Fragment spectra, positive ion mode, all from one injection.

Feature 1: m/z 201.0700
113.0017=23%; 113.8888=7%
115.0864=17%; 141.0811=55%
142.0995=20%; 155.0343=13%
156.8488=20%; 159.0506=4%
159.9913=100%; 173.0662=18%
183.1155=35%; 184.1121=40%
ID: By mass alone: 115.0864 C5H11N2O+. Formula: undetermined. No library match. Retention 1.6 min.

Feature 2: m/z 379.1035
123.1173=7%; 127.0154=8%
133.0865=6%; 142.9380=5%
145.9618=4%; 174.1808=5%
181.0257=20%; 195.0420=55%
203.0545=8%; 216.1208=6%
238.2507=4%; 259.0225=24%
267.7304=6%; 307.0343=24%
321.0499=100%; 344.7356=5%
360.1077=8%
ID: By mass alone: 133.0865 C6H13O3+, 123.1173 C9H15+. Formula: undetermined. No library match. Retention 2.3 min.

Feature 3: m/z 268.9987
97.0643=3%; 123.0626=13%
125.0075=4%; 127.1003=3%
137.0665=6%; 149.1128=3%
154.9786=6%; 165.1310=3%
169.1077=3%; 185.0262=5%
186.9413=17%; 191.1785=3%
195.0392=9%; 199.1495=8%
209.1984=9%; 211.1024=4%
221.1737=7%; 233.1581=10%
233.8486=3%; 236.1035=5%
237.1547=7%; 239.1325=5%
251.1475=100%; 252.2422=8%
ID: Likely salt cluster ion: C6H9O6Na4+. This scan alone may not settle the call. Retention 3.0 min.

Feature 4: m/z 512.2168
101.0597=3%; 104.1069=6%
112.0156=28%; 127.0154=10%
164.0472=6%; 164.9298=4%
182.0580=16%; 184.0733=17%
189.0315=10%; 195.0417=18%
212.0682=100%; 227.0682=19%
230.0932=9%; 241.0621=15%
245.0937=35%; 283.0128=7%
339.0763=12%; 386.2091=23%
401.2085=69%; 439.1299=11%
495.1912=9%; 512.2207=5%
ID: Candidate ion formulas, none certain: C21H40NO9P2+ (94% of fragment height). If C21H40NO9P2+: main product ions: 495.1912 C21H37O9P2+, 401.2085 C20H34O6P+, 386.2091 C19H33NO5P+, 339.0763 C12H21O7P2+, 283.0128 C8H13O7P2+, 245.0937 C11H18O4P+, 241.0621 C11H14O4P+, 230.0932 C10H17NO3P+, 227.0682 C7H16O6P+, 212.0682 C6H15NO5P+, 195.0417 C6H12O5P+, 189.0315 C7H10O4P+, 184.0733 C5H15NO4P+, 182.0580 C5H13NO4P+, 164.0472 C5H11NO3P+, 127.0154 C2H8O4P+. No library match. Retention 4.0 min.

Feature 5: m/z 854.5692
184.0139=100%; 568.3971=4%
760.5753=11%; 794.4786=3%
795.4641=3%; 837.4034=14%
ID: Tentative composition C50H81NO8P+. Retention 16.4 min.

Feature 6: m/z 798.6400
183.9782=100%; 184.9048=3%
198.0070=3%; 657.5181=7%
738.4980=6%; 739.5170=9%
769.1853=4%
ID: Tentative composition C46H89NO7P+. This scan alone may not settle the call. Retention 22.5 min.

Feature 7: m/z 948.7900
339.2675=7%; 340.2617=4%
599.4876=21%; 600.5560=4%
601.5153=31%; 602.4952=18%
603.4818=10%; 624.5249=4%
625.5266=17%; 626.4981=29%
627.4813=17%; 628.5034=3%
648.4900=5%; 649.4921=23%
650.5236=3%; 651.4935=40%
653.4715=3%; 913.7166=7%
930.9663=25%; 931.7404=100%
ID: Tentative composition C61H104NO6+. The selected precursor is its M+2 isotope peak. Retention 26.9 min.

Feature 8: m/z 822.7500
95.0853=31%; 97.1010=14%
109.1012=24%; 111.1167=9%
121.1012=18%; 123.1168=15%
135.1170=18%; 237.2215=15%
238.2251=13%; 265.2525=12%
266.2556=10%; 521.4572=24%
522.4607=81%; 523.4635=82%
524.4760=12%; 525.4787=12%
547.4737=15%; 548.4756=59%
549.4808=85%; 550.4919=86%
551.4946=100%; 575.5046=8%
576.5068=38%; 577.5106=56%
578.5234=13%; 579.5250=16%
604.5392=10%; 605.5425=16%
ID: By mass alone: 135.1170 C10H15+, 123.1168 C9H15+, 121.1012 C9H13+, 111.1167 C8H15+, 109.1012 C8H13+, 97.1010 C7H13+, 95.0853 C7H11+. Formula: undetermined. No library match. Retention 27.0 min.

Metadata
Acquired on: LTQ Velos ETD
This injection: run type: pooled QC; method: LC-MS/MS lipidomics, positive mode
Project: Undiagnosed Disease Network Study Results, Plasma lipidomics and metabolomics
